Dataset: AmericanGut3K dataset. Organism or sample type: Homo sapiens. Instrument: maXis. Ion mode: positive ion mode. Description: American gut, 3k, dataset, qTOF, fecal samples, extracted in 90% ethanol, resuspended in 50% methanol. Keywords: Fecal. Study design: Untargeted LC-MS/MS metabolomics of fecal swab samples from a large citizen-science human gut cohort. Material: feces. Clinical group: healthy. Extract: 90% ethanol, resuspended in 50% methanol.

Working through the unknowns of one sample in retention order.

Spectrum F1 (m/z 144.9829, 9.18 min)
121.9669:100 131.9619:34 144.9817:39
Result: Reads as inorganic or metal-containing ion. (p = 0.80)

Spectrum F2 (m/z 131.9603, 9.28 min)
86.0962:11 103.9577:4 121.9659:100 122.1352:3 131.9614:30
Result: Reads as inorganic or metal-containing ion. (p = 0.80)

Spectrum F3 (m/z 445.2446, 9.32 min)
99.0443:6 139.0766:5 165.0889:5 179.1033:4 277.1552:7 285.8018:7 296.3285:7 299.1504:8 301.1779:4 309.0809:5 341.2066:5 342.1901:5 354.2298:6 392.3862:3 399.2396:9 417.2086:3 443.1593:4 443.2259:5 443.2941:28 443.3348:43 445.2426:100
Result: Precursor loses CH2O2 to 399.2396. By mass alone: 99.0443 C5H7O2+.

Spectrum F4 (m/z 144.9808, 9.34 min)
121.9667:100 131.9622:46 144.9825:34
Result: Reads as inorganic or metal-containing ion. (p = 0.80)

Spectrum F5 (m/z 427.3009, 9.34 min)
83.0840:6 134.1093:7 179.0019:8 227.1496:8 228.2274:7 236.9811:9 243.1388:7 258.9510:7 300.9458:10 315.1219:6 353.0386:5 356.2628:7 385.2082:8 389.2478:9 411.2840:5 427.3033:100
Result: Ion formula probably C22H44NaO6+. A better scan would help confirm this.

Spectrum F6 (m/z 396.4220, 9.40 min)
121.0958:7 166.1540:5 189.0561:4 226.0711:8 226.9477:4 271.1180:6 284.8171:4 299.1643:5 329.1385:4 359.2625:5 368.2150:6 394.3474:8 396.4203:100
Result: Ion formula probably C26H54NO+. A better scan would help confirm this.

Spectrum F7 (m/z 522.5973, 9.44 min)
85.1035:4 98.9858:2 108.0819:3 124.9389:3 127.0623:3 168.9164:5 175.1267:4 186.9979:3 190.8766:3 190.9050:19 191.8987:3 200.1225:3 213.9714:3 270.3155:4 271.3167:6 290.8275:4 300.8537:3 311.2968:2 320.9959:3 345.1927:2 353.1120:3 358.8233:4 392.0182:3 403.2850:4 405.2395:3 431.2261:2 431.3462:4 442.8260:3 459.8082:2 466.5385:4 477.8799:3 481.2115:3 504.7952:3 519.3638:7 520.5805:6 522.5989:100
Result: Ion formula probably C36H76N+.

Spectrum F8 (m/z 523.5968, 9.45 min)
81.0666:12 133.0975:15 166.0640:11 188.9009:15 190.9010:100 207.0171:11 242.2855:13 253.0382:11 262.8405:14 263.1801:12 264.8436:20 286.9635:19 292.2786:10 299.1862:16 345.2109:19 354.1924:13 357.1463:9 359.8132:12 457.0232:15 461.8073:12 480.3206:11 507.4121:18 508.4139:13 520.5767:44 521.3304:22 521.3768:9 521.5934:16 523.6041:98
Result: Ion formula probably C36H76N+. The selected precursor is its M+1 isotope peak.

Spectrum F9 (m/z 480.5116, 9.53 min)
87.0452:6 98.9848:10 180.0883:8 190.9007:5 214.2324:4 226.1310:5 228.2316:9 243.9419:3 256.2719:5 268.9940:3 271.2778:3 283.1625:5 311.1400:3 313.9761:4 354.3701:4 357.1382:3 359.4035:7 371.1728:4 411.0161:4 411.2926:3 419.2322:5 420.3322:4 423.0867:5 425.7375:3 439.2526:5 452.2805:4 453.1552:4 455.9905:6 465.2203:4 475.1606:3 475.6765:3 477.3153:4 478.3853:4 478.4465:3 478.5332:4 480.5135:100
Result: Ion formula probably C32H66NO+. A better scan would help confirm this.

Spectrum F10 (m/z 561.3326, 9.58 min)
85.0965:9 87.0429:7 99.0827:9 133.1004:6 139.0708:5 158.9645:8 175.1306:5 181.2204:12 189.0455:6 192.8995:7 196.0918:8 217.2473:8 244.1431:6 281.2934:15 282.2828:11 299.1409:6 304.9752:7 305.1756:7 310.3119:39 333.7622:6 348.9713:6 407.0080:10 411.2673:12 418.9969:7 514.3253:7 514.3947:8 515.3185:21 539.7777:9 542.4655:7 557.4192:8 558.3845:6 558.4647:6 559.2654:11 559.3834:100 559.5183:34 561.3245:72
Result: By mass alone: 133.1004 C10H13+, 87.0429 C4H7O2+.

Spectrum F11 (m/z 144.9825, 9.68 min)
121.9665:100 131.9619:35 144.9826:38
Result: Reads as inorganic or metal-containing ion. (p = 0.80)

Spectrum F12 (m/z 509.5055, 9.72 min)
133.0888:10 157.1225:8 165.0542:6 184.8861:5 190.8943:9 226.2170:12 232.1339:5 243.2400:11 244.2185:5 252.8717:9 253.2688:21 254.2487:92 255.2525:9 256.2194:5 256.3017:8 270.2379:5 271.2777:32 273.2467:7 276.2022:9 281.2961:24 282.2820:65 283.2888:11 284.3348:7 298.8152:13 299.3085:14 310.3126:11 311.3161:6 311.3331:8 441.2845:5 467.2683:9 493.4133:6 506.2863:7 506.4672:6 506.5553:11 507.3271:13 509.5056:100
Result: Ion formula probably C32H65N2O2+. A better scan would help confirm this.

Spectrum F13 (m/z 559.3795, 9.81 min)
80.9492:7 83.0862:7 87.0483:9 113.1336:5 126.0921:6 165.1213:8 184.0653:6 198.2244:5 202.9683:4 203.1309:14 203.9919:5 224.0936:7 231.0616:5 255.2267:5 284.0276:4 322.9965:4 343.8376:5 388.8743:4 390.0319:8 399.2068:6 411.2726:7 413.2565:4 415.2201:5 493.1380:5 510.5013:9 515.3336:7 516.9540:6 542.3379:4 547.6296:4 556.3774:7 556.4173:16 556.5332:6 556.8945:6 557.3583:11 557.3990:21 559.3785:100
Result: By mass alone: 126.0921 C7H12NO+, 83.0862 C6H11+.

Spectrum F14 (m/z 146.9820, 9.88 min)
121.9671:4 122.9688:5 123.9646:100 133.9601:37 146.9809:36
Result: Reads as inorganic or metal-containing ion. (p = 0.80)

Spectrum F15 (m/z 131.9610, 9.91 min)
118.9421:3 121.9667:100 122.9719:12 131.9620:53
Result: Reads as inorganic or metal-containing ion. (p = 0.80)

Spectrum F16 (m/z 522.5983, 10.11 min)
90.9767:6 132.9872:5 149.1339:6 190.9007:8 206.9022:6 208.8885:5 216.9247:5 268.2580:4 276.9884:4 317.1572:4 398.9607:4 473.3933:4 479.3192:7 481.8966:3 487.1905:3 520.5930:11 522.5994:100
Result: Ion formula probably C36H76N+. A better scan would help confirm this.
